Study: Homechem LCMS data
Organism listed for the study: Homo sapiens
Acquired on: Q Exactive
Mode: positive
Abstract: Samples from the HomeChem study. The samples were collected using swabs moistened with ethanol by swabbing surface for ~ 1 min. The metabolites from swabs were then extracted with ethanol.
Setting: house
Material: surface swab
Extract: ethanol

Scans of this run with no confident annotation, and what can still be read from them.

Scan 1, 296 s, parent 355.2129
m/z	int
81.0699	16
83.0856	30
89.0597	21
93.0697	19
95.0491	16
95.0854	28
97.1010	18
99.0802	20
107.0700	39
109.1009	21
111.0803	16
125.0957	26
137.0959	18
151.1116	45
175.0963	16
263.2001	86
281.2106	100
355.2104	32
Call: Tentative composition C19H31O6+.
Fragment ions: 81.0699 = C6H9+; 83.0856 = C6H11+; 89.0597 = C4H9O2+; 93.0697 = C7H9+; 95.0491 = C6H7O+; 95.0854 = C7H11+; 97.1010 = C7H13+; 99.0802 = C6H11O+; 107.0700 = C4H11O3+; 109.1009 = C8H13+; 111.0803 = C7H11O+; 125.0957 = C8H13O+; 137.0959 = C9H13O+; 151.1116 = C10H15O+; 175.0963 = C8H15O4+; 263.2001 = C17H27O2+ (C2H4O4 lost); 281.2106 = C17H29O3+ (C2H2O3 lost); 355.2104 = precursor

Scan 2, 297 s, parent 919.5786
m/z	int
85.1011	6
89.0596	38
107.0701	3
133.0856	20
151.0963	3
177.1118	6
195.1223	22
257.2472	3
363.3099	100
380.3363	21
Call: Fragments with one fitting formula: 133.0856 C6H13O3+, 89.0596 C4H9O2+, 85.1011 C6H13+.

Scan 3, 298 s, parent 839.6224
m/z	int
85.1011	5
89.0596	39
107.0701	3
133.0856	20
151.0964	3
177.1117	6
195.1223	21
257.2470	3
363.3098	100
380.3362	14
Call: Fragments with one fitting formula: 133.0856 C6H13O3+, 89.0596 C4H9O2+.

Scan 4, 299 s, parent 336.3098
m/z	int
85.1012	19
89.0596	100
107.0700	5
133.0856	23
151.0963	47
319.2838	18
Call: [M+NH4]+ of C18H38O4; probably Triethylene Glycol Monododecyl Ether, CCCCCCCCCCCCOCCOCCOCCO or a near isomer. Likely class: Organooxygen compounds.
Structure candidates for C18H38O4 [M+NH4]+, most likely first: Triethylene Glycol Monododecyl Ether, CCCCCCCCCCCCOCCOCCOCCO 0.72; 2-[2-[2-(10-methylundecoxy)ethoxy]ethoxy]ethanol, CC(C)CCCCCCCCCOCCOCCOCCO 0.06; 2-[2-[2-(3-methylundecoxy)ethoxy]ethoxy]ethanol, CCCCCCCCC(C)CCOCCOCCOCCO 0.05; 2-[2-[2-(9-methylundecoxy)ethoxy]ethoxy]ethanol, CCC(C)CCCCCCCCOCCOCCOCCO 0.04; 2-[2-[2-(5-methylundecoxy)ethoxy]ethoxy]ethanol, CCCCCCC(C)CCCCOCCOCCOCCO 0.03; other 0.10
Fragment ions: 85.1012 = C6H13+; 107.0700 = C4H11O3+; 151.0963 = C6H15O4+; 319.2838 = C18H39O4+ (NH3 lost)

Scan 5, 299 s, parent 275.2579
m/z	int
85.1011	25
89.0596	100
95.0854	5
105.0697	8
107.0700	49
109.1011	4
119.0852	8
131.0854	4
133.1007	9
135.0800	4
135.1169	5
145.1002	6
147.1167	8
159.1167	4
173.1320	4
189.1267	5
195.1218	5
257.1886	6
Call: Tentatively 2-(2-dodecoxyethoxy)ethanol, CCCCCCCCCCCCOCCOCCO or a related isomer (C16H34O3, [M+H]+).
Structure candidates for C16H34O3 [M+H]+, most likely first: 2-(2-dodecoxyethoxy)ethanol, CCCCCCCCCCCCOCCOCCO 0.41; other 0.59
Fragment ions: 85.1011 = C6H13+; 95.0854 = C7H11+; 107.0700 = C4H11O3+; 109.1011 = C8H13+; 135.1169 = C10H15+

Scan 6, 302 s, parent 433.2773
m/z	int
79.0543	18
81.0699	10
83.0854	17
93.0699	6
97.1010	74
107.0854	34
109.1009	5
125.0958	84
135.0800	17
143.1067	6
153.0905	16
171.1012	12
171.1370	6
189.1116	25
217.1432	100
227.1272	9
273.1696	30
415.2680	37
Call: Tentative composition C22H41O8+.
Fragment ions: 79.0543 = C6H7+; 81.0699 = C6H9+; 83.0854 = C6H11+; 93.0699 = C7H9+; 97.1010 = C7H13+; 107.0854 = C8H11+; 109.1009 = C8H13+; 125.0958 = C8H13O+; 135.0800 = C9H11O+; 143.1067 = C8H15O2+; 153.0905 = C9H13O2+; 171.1012 = C9H15O3+; 171.1370 = C10H19O2+; 189.1116 = C9H17O4+; 217.1432 = C11H21O4+; 227.1272 = C12H19O4+; 273.1696 = C14H25O5+; 415.2680 = C22H39O7+ (H2O lost)

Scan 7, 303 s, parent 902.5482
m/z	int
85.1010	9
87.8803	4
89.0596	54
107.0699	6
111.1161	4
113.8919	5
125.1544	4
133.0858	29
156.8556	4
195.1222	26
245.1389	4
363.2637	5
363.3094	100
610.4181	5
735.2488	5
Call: Tentatively CCCCCCCCCCCCOCCOCCOCCOCCOS(=O)(=O)O or a related isomer (C20H42O8S, [2M+NH4]+). Likely class: Organic sulfuric acids and derivatives. This ion alone may not settle the call.
Fragment ions: 85.1010 = C6H13+; 89.0596 = C4H9O2+; 107.0699 = C4H11O3+; 111.1161 = C8H15+; 133.0858 = C6H13O3+; 195.1222 = C8H19O5+; 363.3094 = C20H43O5+

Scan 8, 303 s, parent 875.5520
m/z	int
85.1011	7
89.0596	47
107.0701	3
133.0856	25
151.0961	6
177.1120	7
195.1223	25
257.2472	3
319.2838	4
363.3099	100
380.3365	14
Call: Fragments with one fitting formula: 133.0856 C6H13O3+, 89.0596 C4H9O2+, 85.1011 C6H13+.

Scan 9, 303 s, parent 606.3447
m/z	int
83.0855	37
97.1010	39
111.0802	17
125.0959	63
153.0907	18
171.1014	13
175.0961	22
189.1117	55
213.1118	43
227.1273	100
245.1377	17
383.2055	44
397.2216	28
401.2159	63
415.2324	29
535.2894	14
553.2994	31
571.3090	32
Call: Tentative composition C29H52NO12+.
Fragment ions: 83.0855 = C6H11+; 97.1010 = C7H13+; 111.0802 = C7H11O+; 125.0959 = C8H13O+; 153.0907 = C9H13O2+; 171.1014 = C9H15O3+; 175.0961 = C8H15O4+; 189.1117 = C9H17O4+; 213.1118 = C11H17O4+; 227.1273 = C12H19O4+; 245.1377 = C12H21O5+; 383.2055 = C20H31O7+; 397.2216 = C21H33O7+; 401.2159 = C20H33O8+; 415.2324 = C21H35O8+; 535.2894 = C29H43O9+ (H9NO3 lost); 553.2994 = C29H45O10+ (2 H2O + NH3 lost); 571.3090 = C29H47O11+ (H2O + NH3 lost)

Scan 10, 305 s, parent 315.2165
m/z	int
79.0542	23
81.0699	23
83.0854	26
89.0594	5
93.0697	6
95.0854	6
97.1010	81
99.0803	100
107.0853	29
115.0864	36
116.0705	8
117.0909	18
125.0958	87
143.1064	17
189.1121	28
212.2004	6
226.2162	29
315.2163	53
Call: Tentative composition C17H31O5+.
Fragment ions: 79.0542 = C6H7+; 81.0699 = C6H9+; 83.0854 = C6H11+; 93.0697 = C7H9+; 95.0854 = C7H11+; 97.1010 = C7H13+; 99.0803 = C6H11O+; 107.0853 = C8H11+; 117.0909 = C6H13O2+; 125.0958 = C8H13O+; 143.1064 = C8H15O2+; 189.1121 = C9H17O4+; 315.2163 = precursor

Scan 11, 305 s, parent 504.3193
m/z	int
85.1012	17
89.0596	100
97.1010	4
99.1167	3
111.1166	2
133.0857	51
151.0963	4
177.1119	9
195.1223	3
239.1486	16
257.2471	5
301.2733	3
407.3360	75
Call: [M+NH4]+ of C22H46O9S; probably C12-alkyl-5-ethoxy-sulfate, CCCCCCCCCCCCOCCOCCOCCOCCOCCOS(=O)(=O)O or a near isomer. Likely class: Organic sulfuric acids and derivatives.
Structure candidates for C22H46O9S [M+NH4]+, most likely first: C12-alkyl-5-ethoxy-sulfate, CCCCCCCCCCCCOCCOCCOCCOCCOCCOS(=O)(=O)O 0.74; other 0.26
Fragment ions: 85.1012 = C6H13+; 89.0596 = C4H9O2+; 133.0857 = C6H13O3+; 151.0963 = C6H15O4+; 177.1119 = C8H17O4+; 239.1486 = C10H23O6+; 257.2471 = C16H33O2+; 407.3360 = C22H47O6+ (H3NO3S lost)

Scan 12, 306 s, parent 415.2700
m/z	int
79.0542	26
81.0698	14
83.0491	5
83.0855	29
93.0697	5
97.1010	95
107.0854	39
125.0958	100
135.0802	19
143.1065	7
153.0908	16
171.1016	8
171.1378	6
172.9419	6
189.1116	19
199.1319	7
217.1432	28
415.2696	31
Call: Formula candidates: C22H39O7+ (score 0.25, explains 92%). Fragments with one fitting formula: 171.1378 C10H19O2+, 171.1016 C9H15O3+, 143.1065 C8H15O2+, 135.0802 C9H11O+, 125.0958 C8H13O+, 107.0854 C8H11+, 97.1010 C7H13+, 93.0697 C7H9+, 83.0855 C6H11+, 81.0698 C6H9+, 79.0542 C6H7+.

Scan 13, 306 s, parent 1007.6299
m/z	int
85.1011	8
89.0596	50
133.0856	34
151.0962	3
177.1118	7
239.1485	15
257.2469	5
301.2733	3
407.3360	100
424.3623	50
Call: Fragments with one fitting formula: 133.0856 C6H13O3+, 89.0596 C4H9O2+, 85.1011 C6H13+.

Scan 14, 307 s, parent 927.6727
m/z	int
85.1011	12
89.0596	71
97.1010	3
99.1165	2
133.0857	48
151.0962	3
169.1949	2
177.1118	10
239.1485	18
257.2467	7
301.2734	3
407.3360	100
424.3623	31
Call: Fragments with one fitting formula: 133.0857 C6H13O3+, 89.0596 C4H9O2+, 85.1011 C6H13+.

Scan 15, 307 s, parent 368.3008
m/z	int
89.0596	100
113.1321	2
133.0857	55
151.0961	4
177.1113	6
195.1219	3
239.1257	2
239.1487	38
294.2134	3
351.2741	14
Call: Likely 3,6,9,12,15-Pentaoxatricosan-1-ol, CCCCCCCCOCCOCCOCCOCCOCCO (C18H38O6, [M+NH4]+). Likely class: Organooxygen compounds.
Structure candidates for C18H38O6 [M+NH4]+, most likely first: 3,6,9,12,15-Pentaoxatricosan-1-ol, CCCCCCCCOCCOCCOCCOCCOCCO 0.71; other 0.29
Fragment ions: 89.0596 = C4H9O2+; 133.0857 = C6H13O3+; 151.0961 = C6H15O4+; 177.1113 = C8H17O4+; 239.1487 = C10H23O6+; 351.2741 = C18H39O6+ (NH3 lost)

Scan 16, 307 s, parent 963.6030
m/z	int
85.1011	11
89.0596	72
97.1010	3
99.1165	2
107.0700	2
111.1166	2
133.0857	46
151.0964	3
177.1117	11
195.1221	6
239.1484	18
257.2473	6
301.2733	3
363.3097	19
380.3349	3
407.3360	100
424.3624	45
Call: Fragments with one fitting formula: 133.0857 C6H13O3+, 89.0596 C4H9O2+, 85.1011 C6H13+.

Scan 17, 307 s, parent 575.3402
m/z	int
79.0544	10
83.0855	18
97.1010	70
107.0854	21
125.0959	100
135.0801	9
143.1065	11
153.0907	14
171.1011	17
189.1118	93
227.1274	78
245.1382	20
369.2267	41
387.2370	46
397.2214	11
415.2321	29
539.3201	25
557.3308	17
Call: Tentative composition C29H51O11+.
Fragment ions: 79.0544 = C6H7+; 83.0855 = C6H11+; 97.1010 = C7H13+; 107.0854 = C8H11+; 125.0959 = C8H13O+; 135.0801 = C9H11O+; 143.1065 = C8H15O2+; 153.0907 = C9H13O2+; 171.1011 = C9H15O3+; 189.1118 = C9H17O4+; 227.1274 = C12H19O4+; 245.1382 = C12H21O5+; 369.2267 = C20H33O6+; 387.2370 = C20H35O7+; 397.2214 = C21H33O7+; 415.2321 = C21H35O8+; 539.3201 = C29H47O9+ (2 H2O lost); 557.3308 = C29H49O10+ (H2O lost)

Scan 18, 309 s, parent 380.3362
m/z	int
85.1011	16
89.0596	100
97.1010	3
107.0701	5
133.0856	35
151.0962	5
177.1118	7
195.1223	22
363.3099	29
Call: [M+NH4]+ of C20H42O5; probably 3,6,9,12-Tetraoxatetracosan-1-ol, CCCCCCCCCCCCOCCOCCOCCOCCO or a near isomer. Likely class: Organooxygen compounds.
Structure candidates for C20H42O5 [M+NH4]+, most likely first: 3,6,9,12-Tetraoxatetracosan-1-ol, CCCCCCCCCCCCOCCOCCOCCOCCO 0.83; 2-[2-[2-[2-(3-methylundecoxy)ethoxy]ethoxy]ethoxy]ethanol, CCCCCCCCC(C)CCOCCOCCOCCOCCO 0.06; other 0.11
Fragment ions: 85.1011 = C6H13+; 107.0701 = C4H11O3+; 151.0962 = C6H15O4+; 195.1223 = C8H19O5+; 363.3099 = C20H43O5+ (NH3 lost)

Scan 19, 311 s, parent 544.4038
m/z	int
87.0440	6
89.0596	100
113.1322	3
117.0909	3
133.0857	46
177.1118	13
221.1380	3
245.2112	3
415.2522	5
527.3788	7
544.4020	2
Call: [M+NH4]+ of C26H54O10; best candidate, uncertain: CCCCCCCCOCCOCCOCCOCCOCCOCCOCCOCCOCCO. Likely class: Organooxygen compounds.
Structure candidates for C26H54O10 [M+NH4]+, most likely first: CCCCCCCCOCCOCCOCCOCCOCCOCCOCCOCCOCCO 0.66; CCCCC(CC)COCCOCCOCCOCCOCCOCCOCCOCCOCCO 0.04; other 0.30
Fragment ions: 87.0440 = C4H7O2+; 89.0596 = C4H9O2+; 133.0857 = C6H13O3+; 177.1118 = C8H17O4+; 415.2522 = C18H39O10+; 527.3788 = C26H55O10+ (NH3 lost); 544.4020 = precursor

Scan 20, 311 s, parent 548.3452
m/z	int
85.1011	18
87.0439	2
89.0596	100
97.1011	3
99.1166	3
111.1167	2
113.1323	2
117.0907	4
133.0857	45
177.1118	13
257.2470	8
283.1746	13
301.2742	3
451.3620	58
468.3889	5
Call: Tentatively CCCCCCCCCCCCOCCOCCOCCOCCOCCOCCOS(=O)(=O)O or a related isomer (C24H50O10S, [M+NH4]+). Likely class: Organic sulfuric acids and derivatives.
Structure candidates for C24H50O10S [M+NH4]+, most likely first: CCCCCCCCCCCCOCCOCCOCCOCCOCCOCCOS(=O)(=O)O 0.70; other 0.30
Fragment ions: 85.1011 = C6H13+; 89.0596 = C4H9O2+; 133.0857 = C6H13O3+; 177.1118 = C8H17O4+; 257.2470 = C16H33O2+; 283.1746 = C12H27O7+; 451.3620 = C24H51O7+ (H3NO3S lost)

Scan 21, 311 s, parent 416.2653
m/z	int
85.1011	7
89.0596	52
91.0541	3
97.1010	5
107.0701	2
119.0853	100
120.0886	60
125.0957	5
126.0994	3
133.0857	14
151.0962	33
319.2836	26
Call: Tentatively 2-[2-(2-dodecoxyethoxy)ethoxy]ethyl hydrogen sulfate, CCCCCCCCCCCCOCCOCCOCCOS(=O)(=O)O or a related isomer (C18H38O7S, [M+NH4]+).
Structure candidates for C18H38O7S [M+NH4]+, most likely first: 2-[2-(2-dodecoxyethoxy)ethoxy]ethyl hydrogen sulfate, CCCCCCCCCCCCOCCOCCOCCOS(=O)(=O)O 0.64; other 0.36
Fragment ions: 85.1011 = C6H13+; 89.0596 = C4H9O2+; 97.1010 = C7H13+; 119.0853 = C9H11+; 125.0957 = C8H13O+; 133.0857 = C6H13O3+; 151.0962 = C6H15O4+; 319.2836 = C18H39O4+ (H3NO3S lost)

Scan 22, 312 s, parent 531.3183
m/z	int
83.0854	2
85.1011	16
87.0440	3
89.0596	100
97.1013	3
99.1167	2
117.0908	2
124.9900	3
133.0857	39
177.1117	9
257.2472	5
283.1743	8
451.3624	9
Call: Tentatively CCCCCCCCCCCCOCCOCCOCCOCCOCCOCCOS(=O)(=O)O or a related isomer (C24H50O10S, [M+H]+).
Structure candidates for C24H50O10S [M+H]+, most likely first: CCCCCCCCCCCCOCCOCCOCCOCCOCCOCCOS(=O)(=O)O 0.60; other 0.40
Fragment ions: 85.1011 = C6H13+; 89.0596 = C4H9O2+; 133.0857 = C6H13O3+; 177.1117 = C8H17O4+; 257.2472 = C16H33O2+; 283.1743 = C12H27O7+; 451.3624 = C24H51O7+ (SO3 lost)

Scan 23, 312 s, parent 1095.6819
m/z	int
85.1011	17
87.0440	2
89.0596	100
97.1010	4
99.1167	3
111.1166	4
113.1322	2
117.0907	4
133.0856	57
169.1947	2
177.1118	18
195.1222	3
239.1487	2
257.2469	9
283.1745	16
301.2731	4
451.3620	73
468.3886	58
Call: Fragments with one fitting formula: 133.0856 C6H13O3+, 89.0596 C4H9O2+, 85.1011 C6H13+.

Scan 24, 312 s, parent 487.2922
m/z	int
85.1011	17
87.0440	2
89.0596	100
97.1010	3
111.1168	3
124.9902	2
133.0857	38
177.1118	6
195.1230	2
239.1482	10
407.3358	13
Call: Tentatively C12-alkyl-5-ethoxy-sulfate, CCCCCCCCCCCCOCCOCCOCCOCCOCCOS(=O)(=O)O or a related isomer (C22H46O9S, [M+H]+). Likely class: Organic sulfuric acids and derivatives.
Structure candidates for C22H46O9S [M+H]+, most likely first: C12-alkyl-5-ethoxy-sulfate, CCCCCCCCCCCCOCCOCCOCCOCCOCCOS(=O)(=O)O 0.62; other 0.38
Fragment ions: 85.1011 = C6H13+; 89.0596 = C4H9O2+; 133.0857 = C6H13O3+; 177.1118 = C8H17O4+; 239.1482 = C10H23O6+; 407.3358 = C22H47O6+ (SO3 lost)

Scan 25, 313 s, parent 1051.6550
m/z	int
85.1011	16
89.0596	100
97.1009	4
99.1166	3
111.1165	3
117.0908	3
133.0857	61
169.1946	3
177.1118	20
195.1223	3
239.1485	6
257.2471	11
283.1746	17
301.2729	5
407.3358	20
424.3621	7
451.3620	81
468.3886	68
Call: Fragments with one fitting formula: 133.0857 C6H13O3+, 89.0596 C4H9O2+, 85.1011 C6H13+.
